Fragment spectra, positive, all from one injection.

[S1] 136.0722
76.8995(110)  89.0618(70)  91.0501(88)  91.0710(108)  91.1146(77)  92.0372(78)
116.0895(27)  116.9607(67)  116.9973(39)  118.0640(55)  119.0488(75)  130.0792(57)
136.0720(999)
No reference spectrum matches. No formula scored well. Precursor loses CH3NO to 91.0501. Elutes at 1.3 min.

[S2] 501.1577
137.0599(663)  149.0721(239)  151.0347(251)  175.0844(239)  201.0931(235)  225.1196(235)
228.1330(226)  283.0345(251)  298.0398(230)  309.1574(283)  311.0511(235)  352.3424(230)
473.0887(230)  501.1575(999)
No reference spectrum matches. No formula scored well. Small ions: 137.0599 C8H9O2+. Elutes at 1.8 min.

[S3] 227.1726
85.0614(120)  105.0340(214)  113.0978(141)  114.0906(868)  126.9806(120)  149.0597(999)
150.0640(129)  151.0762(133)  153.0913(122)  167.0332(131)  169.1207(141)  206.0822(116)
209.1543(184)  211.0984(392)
Possibly a dimer of the ion at 114.0906. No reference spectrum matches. No formula scored well. Elutes at 1.0 min.

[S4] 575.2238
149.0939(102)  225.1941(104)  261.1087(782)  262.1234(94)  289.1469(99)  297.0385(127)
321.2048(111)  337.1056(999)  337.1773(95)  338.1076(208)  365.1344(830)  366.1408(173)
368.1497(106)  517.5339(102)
Best ion formula, uncertain: C31H36NaO9+. A better scan would help confirm this. (p = 0.61). Elutes at 1.6 min.
Peaks: 366.1408 C20H23NaO5+•; 365.1344 C20H22NaO5+; 337.1056 C20H17O5+; 321.2048 C19H29O4+; 297.0385 C16H9O6+; 261.1087 C13H18NaO4+; 149.0939 C8H14NaO+

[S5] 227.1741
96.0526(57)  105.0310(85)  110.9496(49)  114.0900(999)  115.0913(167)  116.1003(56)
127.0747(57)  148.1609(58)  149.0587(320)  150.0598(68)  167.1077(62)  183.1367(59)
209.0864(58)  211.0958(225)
Best ion formula, uncertain: C12H23N2O2+. A better scan would help confirm this. (p = 0.88). Elutes at 1.4 min.
Peaks: 183.1367 C11H19O2+ loss of CH4N2; 127.0747 C7H11O2+; 114.0900 C6H12NO+

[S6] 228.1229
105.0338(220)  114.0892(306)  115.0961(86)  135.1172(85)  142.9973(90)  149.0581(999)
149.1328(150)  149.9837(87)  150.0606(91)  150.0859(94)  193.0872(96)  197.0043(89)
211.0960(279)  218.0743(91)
Best ion formula, uncertain: C11H18NO4+. (p = 0.84). Elutes at 1.5 min.
Peaks: 211.0960 C11H15O4+ loss of NH3; 149.0581 C9H9O2+ loss of C2H9NO2; 135.1172 C10H15+ loss of CH3NO4; 105.0338 C7H5O+

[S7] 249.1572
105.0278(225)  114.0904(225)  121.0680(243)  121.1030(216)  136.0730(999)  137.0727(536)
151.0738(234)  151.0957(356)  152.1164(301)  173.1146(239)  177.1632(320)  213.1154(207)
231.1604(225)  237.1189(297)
Best ion formula, uncertain: C12H22N2NaO2+. This ion alone may not settle the call. Elutes at 1.4 min.

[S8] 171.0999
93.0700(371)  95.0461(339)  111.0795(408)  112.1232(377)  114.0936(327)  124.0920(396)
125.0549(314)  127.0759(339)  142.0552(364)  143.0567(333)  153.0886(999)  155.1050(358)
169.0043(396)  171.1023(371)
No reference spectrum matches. No formula scored well. Precursor loses H2O to 153.0886. Small ions: 93.0700 C7H9+. Elutes at 1.9 min.

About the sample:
Sample origin: Homo sapiens
Mass spectrometer: maXis
Study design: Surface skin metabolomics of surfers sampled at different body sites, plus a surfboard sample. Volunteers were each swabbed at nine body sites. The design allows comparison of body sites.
Preparation in this study: Swab samples analyzed by LC-MS on a C18 column in positive mode, maXis instrument.
Material: skin swab, ear
Method: C18 column, positive mode, maXis
Title: Surferbiome London
Accession: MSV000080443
